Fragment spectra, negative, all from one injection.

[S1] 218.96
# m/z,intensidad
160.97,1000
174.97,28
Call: Best ion formula, uncertain: C8H5Cl2O3-. A better scan would help confirm this. RT 40 s. Collision energy 35.

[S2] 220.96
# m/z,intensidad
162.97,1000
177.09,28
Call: Ion formula C8H5Cl2O3-; adduct and structure open. What was isolated is the M+2 isotope of that ion. RT 40 s. Collision energy 35.

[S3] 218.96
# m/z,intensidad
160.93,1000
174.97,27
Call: Ion formula C8H5Cl2O3-; adduct and structure open. A better scan would help confirm this. RT 42 s. Collision energy 35.

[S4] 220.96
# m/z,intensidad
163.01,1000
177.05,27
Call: Best ion formula, uncertain: C8H5Cl2O3-. What was isolated is the M+2 isotope of that ion. RT 42 s. Collision energy 35.

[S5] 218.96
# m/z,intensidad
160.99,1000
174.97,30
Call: Best ion formula, uncertain: C8H5Cl2O3-. RT 43 s. Collision energy 35.

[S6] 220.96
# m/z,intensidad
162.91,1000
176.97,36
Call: Best ion formula, uncertain: C8H5Cl2O3-. What was isolated is the M+2 isotope of that ion. RT 44 s. Collision energy 35.

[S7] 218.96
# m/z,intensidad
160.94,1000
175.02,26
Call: Best ion formula, uncertain: C8H5Cl2O3-. RT 45 s. Collision energy 35.

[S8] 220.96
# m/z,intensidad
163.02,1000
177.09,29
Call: Best ion formula, uncertain: C8H5Cl2O3-. What was isolated is the M+2 isotope of that ion. RT 45 s. Collision energy 35.

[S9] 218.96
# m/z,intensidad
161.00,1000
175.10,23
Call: Best ion formula, uncertain: C8H5Cl2O3-. A better scan would help confirm this. RT 47 s. Collision energy 35.

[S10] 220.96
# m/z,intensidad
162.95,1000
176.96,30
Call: Ion formula C8H5Cl2O3-; adduct and structure open. What was isolated is the M+2 isotope of that ion. RT 47 s. Collision energy 35.

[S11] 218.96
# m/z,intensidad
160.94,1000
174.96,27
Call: Best ion formula, uncertain: C8H5Cl2O3-. RT 49 s. Collision energy 35.

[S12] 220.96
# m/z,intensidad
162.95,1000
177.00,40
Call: Ion formula C8H5Cl2O3-; adduct and structure open. What was isolated is the M+2 isotope of that ion. RT 49 s. Collision energy 35.

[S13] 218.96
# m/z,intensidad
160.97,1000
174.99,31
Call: Ion formula C8H5Cl2O3-; adduct and structure open. A better scan would help confirm this. RT 50 s. Collision energy 35.

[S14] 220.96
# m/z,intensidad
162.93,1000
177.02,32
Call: Ion formula C8H5Cl2O3-; adduct and structure open. What was isolated is the M+2 isotope of that ion. RT 51 s. Collision energy 35.

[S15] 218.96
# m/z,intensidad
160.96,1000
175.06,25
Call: Likely 2,4-Dichlorophenoxyacetic acid, O=C(O)COc1ccc(Cl)cc1Cl (C8H6Cl2O3, [M-H]-). Likely class: Benzene and substituted derivatives. RT 52 s. Collision energy 35.
Ranked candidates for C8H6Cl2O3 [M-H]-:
  2,4-Dichlorophenoxyacetic acid, O=C(O)COc1ccc(Cl)cc1Cl, p=74%
  something else, p=26%

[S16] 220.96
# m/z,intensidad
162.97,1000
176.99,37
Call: Best ion formula, uncertain: C8H5Cl2O3-. What was isolated is the M+2 isotope of that ion. RT 52 s. Collision energy 35.

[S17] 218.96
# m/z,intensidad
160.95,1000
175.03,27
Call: Best ion formula, uncertain: C8H5Cl2O3-. RT 54 s. Collision energy 35.

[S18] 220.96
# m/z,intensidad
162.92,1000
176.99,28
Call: Best ion formula, uncertain: C8H5Cl2O3-. What was isolated is the M+2 isotope of that ion. RT 54 s. Collision energy 35.

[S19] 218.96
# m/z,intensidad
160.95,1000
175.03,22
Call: Best ion formula, uncertain: C8H5Cl2O3-. RT 56 s. Collision energy 35.

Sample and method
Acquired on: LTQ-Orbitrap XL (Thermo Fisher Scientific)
Sample: blank or medium control
Project: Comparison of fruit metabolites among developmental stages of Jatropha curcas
